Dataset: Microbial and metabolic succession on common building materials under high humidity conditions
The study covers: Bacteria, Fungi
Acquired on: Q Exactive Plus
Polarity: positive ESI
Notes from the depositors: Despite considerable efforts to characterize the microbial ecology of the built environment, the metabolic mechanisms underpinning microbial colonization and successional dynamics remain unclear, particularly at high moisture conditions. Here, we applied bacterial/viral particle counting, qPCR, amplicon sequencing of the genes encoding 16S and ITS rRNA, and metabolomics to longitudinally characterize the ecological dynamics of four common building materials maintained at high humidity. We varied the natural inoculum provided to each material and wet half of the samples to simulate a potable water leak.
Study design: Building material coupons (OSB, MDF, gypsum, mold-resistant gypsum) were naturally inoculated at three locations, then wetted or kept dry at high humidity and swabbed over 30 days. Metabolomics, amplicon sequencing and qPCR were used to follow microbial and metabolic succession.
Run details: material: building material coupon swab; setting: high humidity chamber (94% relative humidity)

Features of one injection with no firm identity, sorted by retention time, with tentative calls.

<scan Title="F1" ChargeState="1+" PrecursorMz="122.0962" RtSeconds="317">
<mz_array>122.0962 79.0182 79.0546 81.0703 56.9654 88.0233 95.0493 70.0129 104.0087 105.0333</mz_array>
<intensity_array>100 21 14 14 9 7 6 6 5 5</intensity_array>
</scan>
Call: Ion formula C8H12N+; adduct and structure open. A better scan would help confirm this.

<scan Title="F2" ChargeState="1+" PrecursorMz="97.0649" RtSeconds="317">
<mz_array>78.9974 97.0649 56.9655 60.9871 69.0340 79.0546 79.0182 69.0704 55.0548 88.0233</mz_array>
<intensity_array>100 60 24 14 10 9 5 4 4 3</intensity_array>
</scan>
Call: Tentative composition C6H9O+. Possibly formed in the source.

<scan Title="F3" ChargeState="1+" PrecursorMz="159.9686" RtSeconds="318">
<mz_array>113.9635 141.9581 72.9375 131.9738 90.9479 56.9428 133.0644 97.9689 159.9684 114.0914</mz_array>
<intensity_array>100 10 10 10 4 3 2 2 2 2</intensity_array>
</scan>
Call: Likely inorganic or metal-containing ion. Estimated probability 0.80.

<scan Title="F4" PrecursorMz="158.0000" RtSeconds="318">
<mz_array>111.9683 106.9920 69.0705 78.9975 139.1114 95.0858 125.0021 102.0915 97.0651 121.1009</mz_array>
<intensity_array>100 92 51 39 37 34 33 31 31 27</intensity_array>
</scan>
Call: No annotation.

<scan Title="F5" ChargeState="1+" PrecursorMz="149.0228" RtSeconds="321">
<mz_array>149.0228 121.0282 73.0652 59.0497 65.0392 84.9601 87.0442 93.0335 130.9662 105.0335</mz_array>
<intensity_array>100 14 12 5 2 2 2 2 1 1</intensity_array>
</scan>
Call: Ion formula C8H5O3+; adduct and structure open. A better scan would help confirm this.

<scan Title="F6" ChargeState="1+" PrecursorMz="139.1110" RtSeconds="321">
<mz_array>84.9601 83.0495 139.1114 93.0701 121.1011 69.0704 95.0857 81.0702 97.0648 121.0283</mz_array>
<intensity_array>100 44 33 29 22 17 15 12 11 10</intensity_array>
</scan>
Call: Ion formula C9H15O+; adduct and structure open. Estimated probability 1.00.
Structure candidates for C9H14O [M+H]+, most likely first: Trans,cis-2,6-Nonadienal, CCC=CCCC=CC=O (0.14) | 7-methyloct-6-en-1-yn-3-ol, C#CC(O)CCC=C(C)C (0.05) | CC(C)C1C=CC(=O)CC1 (0.05) | none of these (0.76)
Assigned peaks: m/z 139.1114 C9H15O+ (precursor) | m/z 121.1011 C9H13+ (H2O lost) | m/z 97.0648 C6H9O+ (C3H6 lost) | m/z 95.0857 C7H11+ (C2H4O lost) | m/z 93.0701 C7H9+ (C2H6O lost) | m/z 83.0495 C5H7O+ (C4H8 lost) | m/z 81.0702 C6H9+ (C3H6O lost) | m/z 69.0704 C5H9+ (C4H6O lost)

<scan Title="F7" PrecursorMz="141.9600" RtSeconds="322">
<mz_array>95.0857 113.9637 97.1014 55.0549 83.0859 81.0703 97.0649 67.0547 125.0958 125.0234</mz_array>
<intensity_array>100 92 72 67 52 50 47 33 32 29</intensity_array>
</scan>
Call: Not annotated.

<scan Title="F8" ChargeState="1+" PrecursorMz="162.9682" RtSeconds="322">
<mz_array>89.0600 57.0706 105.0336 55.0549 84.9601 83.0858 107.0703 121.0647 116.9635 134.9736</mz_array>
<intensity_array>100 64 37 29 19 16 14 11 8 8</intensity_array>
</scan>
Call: No annotation.

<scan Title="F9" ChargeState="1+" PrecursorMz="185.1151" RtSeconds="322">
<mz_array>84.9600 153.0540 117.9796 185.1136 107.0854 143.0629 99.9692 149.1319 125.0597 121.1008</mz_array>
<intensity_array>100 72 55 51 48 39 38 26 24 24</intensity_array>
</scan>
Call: By mass alone: 121.1008 C9H13+.

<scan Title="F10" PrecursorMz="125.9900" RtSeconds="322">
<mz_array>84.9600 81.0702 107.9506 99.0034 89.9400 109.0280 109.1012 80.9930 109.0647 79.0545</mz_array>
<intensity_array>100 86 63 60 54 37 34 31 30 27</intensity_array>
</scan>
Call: No annotation.

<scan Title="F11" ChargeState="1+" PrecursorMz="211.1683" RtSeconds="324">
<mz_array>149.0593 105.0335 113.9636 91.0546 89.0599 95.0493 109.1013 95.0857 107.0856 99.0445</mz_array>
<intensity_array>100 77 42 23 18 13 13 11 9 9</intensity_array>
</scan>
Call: Ion C13H23O2+, likely [M+H]+ of C13H22O2; structure open.

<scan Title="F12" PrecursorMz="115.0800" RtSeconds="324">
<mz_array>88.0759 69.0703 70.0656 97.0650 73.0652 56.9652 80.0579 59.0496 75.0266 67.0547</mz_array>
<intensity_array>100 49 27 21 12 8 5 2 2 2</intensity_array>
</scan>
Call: No confident match or formula.

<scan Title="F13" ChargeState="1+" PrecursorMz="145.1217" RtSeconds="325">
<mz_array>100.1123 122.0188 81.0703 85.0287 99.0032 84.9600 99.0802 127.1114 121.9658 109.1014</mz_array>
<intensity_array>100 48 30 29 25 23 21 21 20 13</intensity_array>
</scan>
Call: Ion C8H17O2+, likely [M+H]+ of C8H16O2; structure open. Some main peaks are unassigned, so the spectrum may be mixed.

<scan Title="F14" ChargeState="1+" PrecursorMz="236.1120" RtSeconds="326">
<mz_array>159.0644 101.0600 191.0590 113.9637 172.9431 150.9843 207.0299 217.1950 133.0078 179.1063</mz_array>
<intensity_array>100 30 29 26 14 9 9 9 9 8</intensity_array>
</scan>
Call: Tentatively triacetin, CC(=O)OCC(COC(C)=O)OC(C)=O (C9H14O6, [M+NH4]+). Estimated probability 0.56.
Structure candidates for C9H14O6 [M+NH4]+, most likely first: triacetin, CC(=O)OCC(COC(C)=O)OC(C)=O (0.56) | 1,1-diacetyloxypropan-2-yl acetate, CC(=O)OC(C)C(OC(C)=O)OC(C)=O (0.07) | none of these (0.37)
Assigned peaks: m/z 159.0644 C7H11O4+ (C2H7NO2 lost) | m/z 101.0600 C5H9O2+ (C4H9NO4 lost)

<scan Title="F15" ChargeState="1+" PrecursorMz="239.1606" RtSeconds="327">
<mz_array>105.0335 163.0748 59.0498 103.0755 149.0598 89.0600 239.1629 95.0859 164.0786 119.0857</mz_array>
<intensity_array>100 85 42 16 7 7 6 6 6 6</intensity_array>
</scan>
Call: Tentative composition C12H24NaO3+. Another ion of the same compound would help confirm this.

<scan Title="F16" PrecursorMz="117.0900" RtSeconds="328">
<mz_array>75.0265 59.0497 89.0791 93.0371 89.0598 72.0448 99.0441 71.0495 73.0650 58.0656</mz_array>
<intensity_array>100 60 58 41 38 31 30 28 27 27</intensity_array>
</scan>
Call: Ion formula C6H13O2+; adduct and structure open. Some main peaks are unassigned, so the spectrum may be mixed.

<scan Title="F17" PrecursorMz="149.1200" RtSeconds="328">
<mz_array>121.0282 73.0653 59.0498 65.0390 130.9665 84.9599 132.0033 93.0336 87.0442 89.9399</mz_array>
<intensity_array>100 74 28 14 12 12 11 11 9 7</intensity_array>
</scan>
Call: No annotation.

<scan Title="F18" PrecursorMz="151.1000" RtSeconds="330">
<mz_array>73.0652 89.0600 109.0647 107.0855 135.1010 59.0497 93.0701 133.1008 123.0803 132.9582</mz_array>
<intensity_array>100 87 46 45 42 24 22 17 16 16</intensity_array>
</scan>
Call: By mass alone: 107.0855 C8H11+, 93.0701 C7H9+.

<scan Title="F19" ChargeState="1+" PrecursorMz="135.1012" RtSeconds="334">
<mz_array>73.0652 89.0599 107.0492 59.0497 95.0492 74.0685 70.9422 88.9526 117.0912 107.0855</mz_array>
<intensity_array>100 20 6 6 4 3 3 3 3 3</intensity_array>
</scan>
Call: [M+H]+ of C6H14O3, probably 2-(2-Ethoxyethoxy)ethanol, CCOCCOCCO. Class: Organooxygen compounds. Estimated probability 0.80.
Structure candidates for C6H14O3 [M+H]+, most likely first: 2-(2-Ethoxyethoxy)ethanol, CCOCCOCCO (0.80) | none of these (0.20)
Assigned peaks: m/z 89.0599 C4H9O2+ (C2H6O lost) | m/z 73.0652 C4H9O+ (piece *CCOCC) | m/z 59.0497 C3H7O+ (C3H8O2 lost)

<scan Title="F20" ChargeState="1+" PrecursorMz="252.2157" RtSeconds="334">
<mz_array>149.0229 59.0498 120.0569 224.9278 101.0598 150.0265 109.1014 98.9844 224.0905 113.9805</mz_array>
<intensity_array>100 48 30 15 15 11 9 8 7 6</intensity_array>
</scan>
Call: Not annotated.

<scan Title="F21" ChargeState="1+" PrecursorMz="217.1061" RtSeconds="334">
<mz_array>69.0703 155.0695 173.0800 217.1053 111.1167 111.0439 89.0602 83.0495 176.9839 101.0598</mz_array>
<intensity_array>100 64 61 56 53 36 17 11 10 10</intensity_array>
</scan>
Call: Ion C10H17O5+, likely [M+H]+ of C10H16O5; structure open. Estimated probability 0.88.
Structure candidates, most likely first: Lactone G (AA-DEG), O=C1CCCCC(=O)OCCOCCO1 as [M+H]+ (0.30) | bis(2-hydroxyethyl) hexanedioate, O=C(CCCCC(=O)OCCO)OCCO as [M+H-H2O]+ (0.10) | 6-[2-(2-hydroxyethoxy)ethoxy]-6-oxohexanoic acid, O=C(O)CCCCC(=O)OCCOCCO as [M+H-H2O]+ (0.03) | none of these (0.57)
Assigned peaks: m/z 217.1053 C10H17O5+ (precursor) | m/z 173.0800 C8H13O4+ (C2H4O lost) | m/z 155.0695 C8H11O3+ (C2H6O2 lost) | m/z 111.1167 C8H15+ (C2H2O5 lost) | m/z 111.0439 C6H7O2+ (C4H10O3 lost) | m/z 101.0598 C5H9O2+ (C5H8O3 lost) | m/z 89.0602 C4H9O2+ (C6H8O3 lost) | m/z 83.0495 C5H7O+ (C5H10O4 lost) | m/z 69.0703 C5H9+ (C5H8O5 lost)

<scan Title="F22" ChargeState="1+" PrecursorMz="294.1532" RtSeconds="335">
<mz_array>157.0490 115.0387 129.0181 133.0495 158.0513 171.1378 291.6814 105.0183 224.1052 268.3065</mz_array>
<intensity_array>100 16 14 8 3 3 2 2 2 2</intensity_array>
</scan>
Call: [M+NH4]+ of C12H20O7, probably Triethyl citrate, CCOC(=O)CC(O)(CC(=O)OCC)C(=O)OCC. Class: Carboxylic acids and derivatives. Estimated probability 0.88.
Structure candidates for C12H20O7 [M+NH4]+, most likely first: Triethyl citrate, CCOC(=O)CC(O)(CC(=O)OCC)C(=O)OCC (0.88) | none of these (0.12)
Assigned peaks: m/z 157.0490 C7H9O4+ (C5H15NO3 lost) | m/z 133.0495 C5H9O4+ (C7H15NO3 lost) | m/z 129.0181 C5H5O4+ (C7H19NO3 lost) | m/z 115.0387 C5H7O3+ (C7H17NO4 lost)

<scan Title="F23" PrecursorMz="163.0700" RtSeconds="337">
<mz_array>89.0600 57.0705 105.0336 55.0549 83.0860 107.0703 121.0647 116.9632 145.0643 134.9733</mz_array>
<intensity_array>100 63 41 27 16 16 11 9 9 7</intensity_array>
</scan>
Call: By mass alone: 107.0703 C4H11O3+, 89.0600 C4H9O2+. Commonly read as 89.0600 (polyethylene glycol unit), though other structures fit.

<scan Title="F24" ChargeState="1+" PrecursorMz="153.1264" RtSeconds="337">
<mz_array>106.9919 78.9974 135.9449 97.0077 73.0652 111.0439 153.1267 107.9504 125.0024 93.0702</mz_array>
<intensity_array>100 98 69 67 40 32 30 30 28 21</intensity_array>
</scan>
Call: Ion C10H17O+, likely [M+H]+ of C10H16O; structure open. Some main peaks are unassigned, so the spectrum may be mixed.

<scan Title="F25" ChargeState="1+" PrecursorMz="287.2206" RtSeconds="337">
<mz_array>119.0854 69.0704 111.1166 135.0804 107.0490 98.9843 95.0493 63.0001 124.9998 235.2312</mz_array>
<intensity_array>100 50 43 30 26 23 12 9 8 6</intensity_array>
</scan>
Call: [M+H]+ of C16H30O4, probably 2,2,4-Trimethyl-1,3-pentadienol diisobutyrate, CC(C)C(=O)OCC(C)(C)C(OC(=O)C(C)C)C(C)C. Estimated probability 0.81.
Structure candidates for C16H30O4 [M+H]+, most likely first: 2,2,4-Trimethyl-1,3-pentadienol diisobutyrate, CC(C)C(=O)OCC(C)(C)C(OC(=O)C(C)C)C(C)C (0.81) | none of these (0.19)
Assigned peaks: m/z 135.0804 C9H11O+ (C7H20O3 lost) | m/z 119.0854 C9H11+ (C7H20O4 lost) | m/z 111.1166 C8H15+ (C8H16O4 lost) | m/z 107.0490 C7H7O+ (C9H24O3 lost) | m/z 95.0493 C6H7O+ (C10H24O3 lost) | m/z 69.0704 C5H9+

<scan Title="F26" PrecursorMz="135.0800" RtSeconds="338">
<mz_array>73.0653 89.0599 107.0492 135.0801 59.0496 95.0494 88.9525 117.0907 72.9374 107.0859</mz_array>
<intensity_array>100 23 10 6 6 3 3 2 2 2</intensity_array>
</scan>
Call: Ion formula C9H11O+; adduct and structure open.

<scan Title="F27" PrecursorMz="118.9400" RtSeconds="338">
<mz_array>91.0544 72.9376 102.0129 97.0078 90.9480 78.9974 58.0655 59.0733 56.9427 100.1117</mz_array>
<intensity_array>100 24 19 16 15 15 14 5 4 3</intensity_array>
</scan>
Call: Unknown.

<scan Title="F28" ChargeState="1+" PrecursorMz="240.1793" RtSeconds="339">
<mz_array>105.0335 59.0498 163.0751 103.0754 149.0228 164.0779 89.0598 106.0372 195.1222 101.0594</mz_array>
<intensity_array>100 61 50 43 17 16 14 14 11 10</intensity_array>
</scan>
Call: Ion formula C10H26NO5+; adduct and structure open.

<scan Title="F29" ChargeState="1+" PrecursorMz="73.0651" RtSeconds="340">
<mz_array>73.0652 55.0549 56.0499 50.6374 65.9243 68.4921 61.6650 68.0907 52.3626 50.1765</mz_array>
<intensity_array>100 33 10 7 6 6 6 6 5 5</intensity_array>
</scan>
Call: Ion formula C4H9O+; adduct and structure open. A better scan would help confirm this.

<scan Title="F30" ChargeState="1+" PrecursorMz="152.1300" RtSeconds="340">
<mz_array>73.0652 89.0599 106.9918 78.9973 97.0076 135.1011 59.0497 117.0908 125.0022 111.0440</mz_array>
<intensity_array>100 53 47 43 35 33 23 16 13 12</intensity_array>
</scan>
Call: No confident match or formula.
